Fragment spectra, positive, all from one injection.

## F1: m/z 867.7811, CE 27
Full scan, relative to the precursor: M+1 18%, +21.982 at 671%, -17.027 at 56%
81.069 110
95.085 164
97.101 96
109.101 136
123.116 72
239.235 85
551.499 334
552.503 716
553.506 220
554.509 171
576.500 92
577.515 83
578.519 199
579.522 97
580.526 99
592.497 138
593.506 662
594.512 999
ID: Tentative composition C52H103N2O7+. This ion alone may not settle the call. Retention time: 14.0 min.

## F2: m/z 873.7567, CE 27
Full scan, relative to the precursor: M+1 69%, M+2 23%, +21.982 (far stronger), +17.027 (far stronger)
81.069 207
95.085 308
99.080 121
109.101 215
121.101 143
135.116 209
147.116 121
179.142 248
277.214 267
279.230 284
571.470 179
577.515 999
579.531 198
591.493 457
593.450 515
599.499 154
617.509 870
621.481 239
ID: Fragments with one fitting formula: 147.116 C11H15+, 135.116 C10H15+, 121.101 C9H13+, 109.101 C8H13+, 99.080 C6H11O+, 95.085 C7H11+, 81.069 C6H9+. Formula: undetermined. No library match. Retention time: 14.1 min.

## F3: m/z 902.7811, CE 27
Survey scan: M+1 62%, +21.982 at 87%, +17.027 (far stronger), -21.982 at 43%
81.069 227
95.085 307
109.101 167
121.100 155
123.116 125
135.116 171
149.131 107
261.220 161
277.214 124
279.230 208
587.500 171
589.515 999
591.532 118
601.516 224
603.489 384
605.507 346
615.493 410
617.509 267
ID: Tentative composition C56H104NO7+. Retention time: 14.1 min.
Annotated peaks: m/z 81.069 C6H9+ | m/z 95.085 C7H11+ | m/z 109.101 C8H13+ | m/z 121.100 C9H13+ | m/z 123.116 C9H15+ | m/z 135.116 C10H15+ | m/z 149.131 C11H17+ | m/z 261.220 C18H29O+ | m/z 277.214 C18H29O2+ | m/z 279.230 C18H31O2+ | m/z 587.500 C38H67O4+ | m/z 589.515 C38H69O4+ | m/z 591.532 C38H71O4+ | m/z 601.516 C39H69O4+ | m/z 615.493 C39H67O5+ | m/z 617.509 C39H69O5+

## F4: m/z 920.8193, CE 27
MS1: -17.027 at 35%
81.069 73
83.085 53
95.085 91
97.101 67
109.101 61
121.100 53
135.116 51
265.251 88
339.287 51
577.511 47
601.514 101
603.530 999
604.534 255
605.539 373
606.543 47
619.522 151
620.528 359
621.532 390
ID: Tentative composition C57H108NO7+. The selected precursor is its M+2 isotope peak. Retention time: 14.0 min.

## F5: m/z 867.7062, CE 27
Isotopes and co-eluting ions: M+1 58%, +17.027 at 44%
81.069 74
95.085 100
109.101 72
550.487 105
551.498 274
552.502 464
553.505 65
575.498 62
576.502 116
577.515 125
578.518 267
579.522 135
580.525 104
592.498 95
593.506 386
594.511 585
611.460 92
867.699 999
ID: Tentative composition C53H96NaO7+. Retention time: 14.0 min.

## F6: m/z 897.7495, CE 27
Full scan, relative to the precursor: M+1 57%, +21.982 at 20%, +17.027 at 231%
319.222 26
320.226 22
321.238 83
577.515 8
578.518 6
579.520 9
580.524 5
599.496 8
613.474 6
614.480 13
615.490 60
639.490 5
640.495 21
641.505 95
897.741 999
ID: Ion formula C55H102NaO7+; adduct and structure open. Estimated probability 0.92. Retention time: 14.1 min.
Annotated peaks: m/z 319.222 C18H32NaO3+ | m/z 321.238 C18H34NaO3+ | m/z 599.496 C37H68NaO4+ | m/z 615.490 C37H68NaO5+ | m/z 639.490 C39H68NaO5+ | m/z 897.741 precursor

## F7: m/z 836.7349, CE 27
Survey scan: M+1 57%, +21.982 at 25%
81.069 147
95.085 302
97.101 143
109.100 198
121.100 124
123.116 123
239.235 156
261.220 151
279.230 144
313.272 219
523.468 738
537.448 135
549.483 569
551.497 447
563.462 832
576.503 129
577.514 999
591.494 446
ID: Tentative composition C51H98NO7+. Retention time: 14.0 min.
Annotated peaks: m/z 81.069 C6H9+ | m/z 95.085 C7H11+ | m/z 97.101 C7H13+ | m/z 109.100 C8H13+ | m/z 121.100 C9H13+ | m/z 123.116 C9H15+ | m/z 239.235 C16H31O+ | m/z 261.220 C18H29O+ | m/z 279.230 C18H31O2+ | m/z 313.272 C19H37O3+ | m/z 523.468 C33H63O4+ | m/z 537.448 C33H61O5+ | m/z 549.483 C35H65O4+ | m/z 563.462 C35H63O5+ | m/z 577.514 C37H69O4+ | m/z 591.494 C37H67O5+

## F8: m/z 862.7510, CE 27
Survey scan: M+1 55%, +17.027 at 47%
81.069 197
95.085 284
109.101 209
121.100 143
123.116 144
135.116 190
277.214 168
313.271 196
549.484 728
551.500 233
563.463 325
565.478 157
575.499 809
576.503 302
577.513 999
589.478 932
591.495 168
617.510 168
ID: Ion formula C53H100NO7+; adduct and structure open. Likely class: Glycerolipids. Estimated probability 0.98. Retention time: 14.0 min.
Annotated peaks: m/z 81.069 C6H9+ | m/z 95.085 C7H11+ | m/z 109.101 C8H13+ | m/z 121.100 C9H13+ | m/z 123.116 C9H15+ | m/z 135.116 C10H15+ | m/z 277.214 C18H29O2+ | m/z 313.271 C19H37O3+ | m/z 549.484 C35H65O4+ | m/z 551.500 C35H67O4+ | m/z 563.463 C35H63O5+ | m/z 565.478 C35H65O5+ | m/z 575.499 C37H67O4+ | m/z 589.478 C37H65O5+ | m/z 591.495 C37H67O5+ | m/z 617.510 C39H69O5+

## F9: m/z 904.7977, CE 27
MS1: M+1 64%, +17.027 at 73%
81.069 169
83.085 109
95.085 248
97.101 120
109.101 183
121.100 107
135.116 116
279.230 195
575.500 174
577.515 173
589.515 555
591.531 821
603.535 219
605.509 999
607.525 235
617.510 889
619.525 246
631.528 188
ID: Ion C56H106NO7+, likely [M+NH4]+ of C56H102O7; structure open. Estimated probability 0.96. Retention time: 14.1 min.
Annotated peaks: m/z 81.069 C6H9+ | m/z 83.085 C6H11+ | m/z 95.085 C7H11+ | m/z 97.101 C7H13+ | m/z 109.101 C8H13+ | m/z 121.100 C9H13+ | m/z 135.116 C10H15+ | m/z 279.230 C18H31O2+ | m/z 575.500 C37H67O4+ | m/z 577.515 C37H69O4+ | m/z 589.515 C38H69O4+ | m/z 591.531 C38H71O4+ | m/z 605.509 C38H69O5+ | m/z 607.525 C38H71O5+ | m/z 617.510 C39H69O5+ | m/z 619.525 C39H71O5+ | m/z 631.528 C40H71O5+

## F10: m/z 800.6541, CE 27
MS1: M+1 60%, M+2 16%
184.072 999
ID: Likely the lipid PC O-38:2 (C46H90NO7P, [M+H]+). Estimated probability 0.89. Retention time: 14.0 min.
Annotated peaks: m/z 184.072 C5H15NO4P+

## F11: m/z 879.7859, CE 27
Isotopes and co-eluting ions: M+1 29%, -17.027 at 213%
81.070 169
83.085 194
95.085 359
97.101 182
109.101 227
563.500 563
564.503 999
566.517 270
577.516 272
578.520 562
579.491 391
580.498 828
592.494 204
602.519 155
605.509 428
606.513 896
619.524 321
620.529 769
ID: Tentative composition C54H104NO7+. The selected precursor is its M+1 isotope peak. Retention time: 14.0 min.

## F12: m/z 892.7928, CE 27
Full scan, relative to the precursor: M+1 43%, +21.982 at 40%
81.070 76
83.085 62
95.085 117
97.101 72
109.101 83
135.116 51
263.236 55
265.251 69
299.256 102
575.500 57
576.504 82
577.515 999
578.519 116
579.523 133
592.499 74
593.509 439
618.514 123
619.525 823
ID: Tentative composition C55H106NO7+. Retention time: 14.0 min.
Annotated peaks: m/z 81.070 C6H9+ | m/z 83.085 C6H11+ | m/z 95.085 C7H11+ | m/z 97.101 C7H13+ | m/z 109.101 C8H13+ | m/z 135.116 C10H15+ | m/z 263.236 C18H31O+ | m/z 265.251 C18H33O+ | m/z 299.256 C18H35O3+ | m/z 575.500 C37H67O4+ | m/z 577.515 C37H69O4+ | m/z 593.509 C37H69O5+ | m/z 619.525 C39H71O5+

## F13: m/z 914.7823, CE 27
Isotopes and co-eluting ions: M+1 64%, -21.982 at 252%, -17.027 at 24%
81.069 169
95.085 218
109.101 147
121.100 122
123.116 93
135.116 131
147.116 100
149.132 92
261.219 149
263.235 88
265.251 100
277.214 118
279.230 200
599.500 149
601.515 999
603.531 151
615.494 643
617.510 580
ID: Tentative composition C57H104NO7+. Retention time: 14.0 min.
Annotated peaks: m/z 81.069 C6H9+ | m/z 95.085 C7H11+ | m/z 109.101 C8H13+ | m/z 121.100 C9H13+ | m/z 123.116 C9H15+ | m/z 135.116 C10H15+ | m/z 147.116 C11H15+ | m/z 149.132 C11H17+ | m/z 261.219 C18H29O+ | m/z 263.235 C18H31O+ | m/z 265.251 C18H33O+ | m/z 277.214 C18H29O2+ | m/z 279.230 C18H31O2+ | m/z 599.500 C39H67O4+ | m/z 601.515 C39H69O4+ | m/z 603.531 C39H71O4+ | m/z 615.494 C39H67O5+ | m/z 617.510 C39H69O5+

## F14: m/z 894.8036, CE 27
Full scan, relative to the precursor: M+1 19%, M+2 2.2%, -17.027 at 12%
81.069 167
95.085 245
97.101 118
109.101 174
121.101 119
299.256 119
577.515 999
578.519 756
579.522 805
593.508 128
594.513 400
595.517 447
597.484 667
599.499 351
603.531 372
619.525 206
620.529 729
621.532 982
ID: Tentative composition C55H106NO7+. The selected precursor is its M+2 isotope peak. Retention time: 14.1 min.

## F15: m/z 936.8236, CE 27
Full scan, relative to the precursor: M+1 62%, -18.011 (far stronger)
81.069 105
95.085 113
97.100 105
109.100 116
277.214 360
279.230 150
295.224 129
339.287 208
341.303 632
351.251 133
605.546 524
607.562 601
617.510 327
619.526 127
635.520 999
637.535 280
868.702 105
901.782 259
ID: Tentative composition C57H110NO8+. Retention time: 14.0 min.
Annotated peaks: m/z 81.069 C6H9+ | m/z 95.085 C7H11+ | m/z 97.100 C7H13+ | m/z 109.100 C8H13+ | m/z 277.214 C18H29O2+ | m/z 279.230 C18H31O2+ | m/z 295.224 C18H31O3+ | m/z 339.287 C21H39O3+ | m/z 341.303 C21H41O3+ | m/z 351.251 C21H35O4+ | m/z 605.546 C39H73O4+ | m/z 607.562 C39H75O4+ | m/z 619.526 C39H71O5+ | m/z 635.520 C39H71O6+ | m/z 637.535 C39H73O6+ | m/z 901.782 C57H105O7+ (H2O + NH3 lost)

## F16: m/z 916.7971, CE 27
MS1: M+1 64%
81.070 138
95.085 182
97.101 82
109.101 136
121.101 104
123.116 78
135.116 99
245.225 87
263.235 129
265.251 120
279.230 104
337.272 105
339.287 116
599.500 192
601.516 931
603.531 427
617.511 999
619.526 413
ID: Tentative composition C57H106NO7+. Retention time: 14.0 min.
Annotated peaks: m/z 81.070 C6H9+ | m/z 95.085 C7H11+ | m/z 97.101 C7H13+ | m/z 109.101 C8H13+ | m/z 121.101 C9H13+ | m/z 123.116 C9H15+ | m/z 135.116 C10H15+ | m/z 245.225 C18H29+ | m/z 263.235 C18H31O+ | m/z 265.251 C18H33O+ | m/z 279.230 C18H31O2+ | m/z 337.272 C21H37O3+ | m/z 339.287 C21H39O3+ | m/z 599.500 C39H67O4+ | m/z 601.516 C39H69O4+ | m/z 603.531 C39H71O4+ | m/z 617.511 C39H69O5+ | m/z 619.526 C39H71O5+

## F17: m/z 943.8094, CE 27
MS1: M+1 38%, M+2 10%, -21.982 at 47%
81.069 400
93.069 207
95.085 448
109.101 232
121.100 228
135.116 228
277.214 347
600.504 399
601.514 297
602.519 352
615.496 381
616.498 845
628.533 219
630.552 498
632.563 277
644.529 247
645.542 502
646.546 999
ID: Tentative composition C58H107N2O7+. This ion alone may not settle the call. Estimated probability 0.78. Retention time: 14.0 min.
Annotated peaks: m/z 81.069 C6H9+ | m/z 93.069 C7H9+ | m/z 95.085 C7H11+ | m/z 109.101 C8H13+ | m/z 121.100 C9H13+ | m/z 135.116 C10H15+ | m/z 277.214 C18H29O2+ | m/z 615.496 C39H67O5+ | m/z 645.542 C41H73O5+

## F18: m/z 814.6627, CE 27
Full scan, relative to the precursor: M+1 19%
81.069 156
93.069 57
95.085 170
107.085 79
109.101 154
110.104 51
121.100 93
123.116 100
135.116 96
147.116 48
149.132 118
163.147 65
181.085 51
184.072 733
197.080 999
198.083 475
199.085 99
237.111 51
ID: Fragments with one fitting formula: 163.147 C12H19+, 149.132 C11H17+, 135.116 C10H15+, 123.116 C9H15+, 121.100 C9H13+, 109.101 C8H13+, 107.085 C8H11+, 95.085 C7H11+, 93.069 C7H9+, 81.069 C6H9+. Formula: undetermined. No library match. Retention time: 14.1 min.

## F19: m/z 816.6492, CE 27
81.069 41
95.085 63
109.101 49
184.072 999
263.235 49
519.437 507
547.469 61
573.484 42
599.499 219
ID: Likely the lipid PC 38:1 (C46H90NO8P, [M+H]+). A better scan would help confirm this. Estimated probability 0.87. The spectrum may be mixed. Retention time: 14.1 min.
Annotated peaks: m/z 81.069 C6H9+ | m/z 95.085 C7H11+ | m/z 109.101 C8H13+ | m/z 184.072 C5H15NO4P+ | m/z 263.235 C18H31O+ | m/z 519.437 C33H59O4+ | m/z 547.469 C35H63O4+

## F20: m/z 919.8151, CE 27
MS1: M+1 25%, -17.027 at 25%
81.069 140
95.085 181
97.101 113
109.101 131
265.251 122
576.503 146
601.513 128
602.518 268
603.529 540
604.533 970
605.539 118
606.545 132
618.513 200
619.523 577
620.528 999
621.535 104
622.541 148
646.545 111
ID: Tentative composition C57H108NO7+. The selected precursor is its M+1 isotope peak. Retention time: 14.0 min.

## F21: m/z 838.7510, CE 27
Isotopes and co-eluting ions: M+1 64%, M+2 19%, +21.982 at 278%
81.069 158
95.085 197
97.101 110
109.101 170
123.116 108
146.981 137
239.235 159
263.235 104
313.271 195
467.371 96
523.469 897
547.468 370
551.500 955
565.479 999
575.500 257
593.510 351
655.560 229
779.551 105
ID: Tentative composition C51H100NO7+. Retention time: 14.1 min.
Annotated peaks: m/z 81.069 C6H9+ | m/z 95.085 C7H11+ | m/z 97.101 C7H13+ | m/z 109.101 C8H13+ | m/z 123.116 C9H15+ | m/z 239.235 C16H31O+ | m/z 263.235 C18H31O+ | m/z 313.271 C19H37O3+ | m/z 467.371 C28H51O5+ | m/z 523.469 C33H63O4+ | m/z 551.500 C35H67O4+ | m/z 565.479 C35H65O5+ | m/z 593.510 C37H69O5+

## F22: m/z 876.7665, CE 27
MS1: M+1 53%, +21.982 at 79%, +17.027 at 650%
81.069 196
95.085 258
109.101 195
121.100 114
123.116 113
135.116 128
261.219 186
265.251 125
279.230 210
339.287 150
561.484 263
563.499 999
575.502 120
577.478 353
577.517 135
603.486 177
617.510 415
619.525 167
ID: Tentative composition C54H102NO7+. Retention time: 14.0 min.
Annotated peaks: m/z 81.069 C6H9+ | m/z 95.085 C7H11+ | m/z 109.101 C8H13+ | m/z 121.100 C9H13+ | m/z 123.116 C9H15+ | m/z 135.116 C10H15+ | m/z 261.219 C18H29O+ | m/z 265.251 C18H33O+ | m/z 279.230 C18H31O2+ | m/z 339.287 C21H39O3+ | m/z 561.484 C36H65O4+ | m/z 563.499 C36H67O4+ | m/z 575.502 C37H67O4+ | m/z 577.478 C36H65O5+ | m/z 577.517 C37H69O4+ | m/z 617.510 C39H69O5+ | m/z 619.525 C39H71O5+

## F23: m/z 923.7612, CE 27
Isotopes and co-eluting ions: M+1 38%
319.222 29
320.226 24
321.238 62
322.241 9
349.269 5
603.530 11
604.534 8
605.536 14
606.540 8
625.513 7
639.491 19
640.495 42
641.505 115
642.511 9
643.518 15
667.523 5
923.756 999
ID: Tentative composition C57H102NaO7+. The selected precursor is its M+2 isotope peak. Retention time: 14.1 min.

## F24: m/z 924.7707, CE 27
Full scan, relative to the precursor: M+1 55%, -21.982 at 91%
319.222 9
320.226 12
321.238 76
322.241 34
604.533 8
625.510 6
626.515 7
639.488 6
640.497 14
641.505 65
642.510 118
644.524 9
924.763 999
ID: Tentative composition C57H104NaO7+. The selected precursor is its M+1 isotope peak. Retention time: 14.1 min.

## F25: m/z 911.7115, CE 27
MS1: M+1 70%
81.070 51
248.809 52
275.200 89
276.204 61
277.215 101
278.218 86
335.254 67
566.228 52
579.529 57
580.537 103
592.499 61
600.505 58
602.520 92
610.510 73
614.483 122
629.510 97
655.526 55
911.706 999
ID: Ion formula C55H100KO7+; adduct and structure open. This ion alone may not settle the call. Retention time: 14.1 min.

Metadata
Organism or sample type: Helicoverpa armigera
Mass spectrometer: Thermo Fusion Tribrid Orbitrap
Study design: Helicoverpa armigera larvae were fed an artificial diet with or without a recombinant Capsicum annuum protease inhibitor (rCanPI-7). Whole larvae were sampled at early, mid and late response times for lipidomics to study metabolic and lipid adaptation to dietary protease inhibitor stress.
Run details: treatment: artificial diet (control); material: whole larvae; time: late response (48 h); medium: artificial diet; method: positive mode
Project: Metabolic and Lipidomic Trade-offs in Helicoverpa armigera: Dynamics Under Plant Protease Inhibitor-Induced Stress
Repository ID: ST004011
